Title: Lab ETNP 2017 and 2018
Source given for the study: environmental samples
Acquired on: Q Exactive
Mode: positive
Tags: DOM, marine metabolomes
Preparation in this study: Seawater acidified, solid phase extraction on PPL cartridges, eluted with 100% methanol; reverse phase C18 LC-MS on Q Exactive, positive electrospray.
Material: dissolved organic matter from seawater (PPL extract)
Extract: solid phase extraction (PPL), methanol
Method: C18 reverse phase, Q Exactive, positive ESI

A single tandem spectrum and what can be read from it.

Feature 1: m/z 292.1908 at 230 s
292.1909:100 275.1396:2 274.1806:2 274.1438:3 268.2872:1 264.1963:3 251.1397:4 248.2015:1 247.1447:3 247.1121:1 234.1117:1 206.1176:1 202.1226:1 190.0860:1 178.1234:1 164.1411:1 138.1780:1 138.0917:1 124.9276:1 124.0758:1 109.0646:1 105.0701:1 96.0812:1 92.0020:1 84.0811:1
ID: Ion formula C17H26NO3+; adduct and structure open. A better scan would help confirm this.
